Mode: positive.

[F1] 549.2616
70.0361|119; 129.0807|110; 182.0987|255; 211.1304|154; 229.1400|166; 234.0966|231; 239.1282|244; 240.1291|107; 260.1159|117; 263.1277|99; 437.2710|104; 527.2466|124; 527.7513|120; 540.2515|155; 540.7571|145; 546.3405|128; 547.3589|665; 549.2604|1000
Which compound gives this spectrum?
Formula: undetermined. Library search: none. RT 4.5 min.

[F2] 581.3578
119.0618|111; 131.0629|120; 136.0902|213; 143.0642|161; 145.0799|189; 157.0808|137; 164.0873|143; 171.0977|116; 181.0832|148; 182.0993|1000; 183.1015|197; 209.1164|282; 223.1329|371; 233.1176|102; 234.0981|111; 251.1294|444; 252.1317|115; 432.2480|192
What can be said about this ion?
Formula: undetermined. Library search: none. RT 4.5 min.

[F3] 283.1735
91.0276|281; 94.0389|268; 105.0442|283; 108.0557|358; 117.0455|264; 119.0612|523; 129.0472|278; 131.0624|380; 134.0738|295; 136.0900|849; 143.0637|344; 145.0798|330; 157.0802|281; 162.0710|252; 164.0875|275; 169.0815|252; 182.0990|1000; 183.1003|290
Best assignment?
Formula: undetermined. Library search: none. RT 4.6 min.

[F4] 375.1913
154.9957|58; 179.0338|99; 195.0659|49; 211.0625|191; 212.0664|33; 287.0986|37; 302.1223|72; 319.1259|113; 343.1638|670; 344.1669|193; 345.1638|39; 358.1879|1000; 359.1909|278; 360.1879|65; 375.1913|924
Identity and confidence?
Tentative composition C20H27N2O5+. Another ion of the same compound would help confirm this. RT 4.6 min.

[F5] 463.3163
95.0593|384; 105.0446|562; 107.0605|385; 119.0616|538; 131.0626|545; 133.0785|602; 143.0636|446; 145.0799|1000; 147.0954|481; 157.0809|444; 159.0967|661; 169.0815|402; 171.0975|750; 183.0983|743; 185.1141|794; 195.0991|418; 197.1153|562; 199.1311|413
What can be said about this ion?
Small ions: 107.0605 C6H7N2+, 105.0446 C6H5N2+. Formula: undetermined. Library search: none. RT 4.6 min.

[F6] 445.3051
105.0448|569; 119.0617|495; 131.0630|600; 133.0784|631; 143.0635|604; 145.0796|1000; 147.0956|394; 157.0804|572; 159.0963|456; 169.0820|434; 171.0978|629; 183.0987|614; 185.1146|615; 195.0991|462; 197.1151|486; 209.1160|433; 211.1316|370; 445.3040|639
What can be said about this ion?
Small ions: 105.0448 C6H5N2+. Formula: undetermined. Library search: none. RT 4.6 min.

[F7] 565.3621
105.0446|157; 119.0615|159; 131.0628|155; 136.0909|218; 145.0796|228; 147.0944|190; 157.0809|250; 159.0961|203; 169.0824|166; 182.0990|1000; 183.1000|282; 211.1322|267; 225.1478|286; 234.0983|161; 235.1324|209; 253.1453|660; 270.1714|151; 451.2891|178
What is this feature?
Small ions: 105.0446 C6H5N2+. Formula: undetermined. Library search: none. RT 4.6 min.

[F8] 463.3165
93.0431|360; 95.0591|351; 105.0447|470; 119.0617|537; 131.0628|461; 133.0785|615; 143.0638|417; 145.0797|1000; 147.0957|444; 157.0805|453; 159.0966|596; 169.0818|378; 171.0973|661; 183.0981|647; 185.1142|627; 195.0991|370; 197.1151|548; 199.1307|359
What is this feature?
Small ions: 105.0447 C6H5N2+. Formula: undetermined. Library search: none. RT 4.7 min.

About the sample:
Source given for the study: Skin microbe isolates
Acquired on: impact HD
Preparation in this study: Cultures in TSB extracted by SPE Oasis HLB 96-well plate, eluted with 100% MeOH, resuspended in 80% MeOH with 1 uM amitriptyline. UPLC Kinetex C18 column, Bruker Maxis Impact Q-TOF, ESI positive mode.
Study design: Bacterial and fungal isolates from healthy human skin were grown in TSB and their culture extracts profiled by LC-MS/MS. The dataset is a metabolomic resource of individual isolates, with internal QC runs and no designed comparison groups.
Extract: SPE HLB, 100% MeOH elution
Setting: human skin isolate
Medium: TSB
Material: culture extract of skin isolate
Dataset: Human Skin Microbiome Isolates
MassIVE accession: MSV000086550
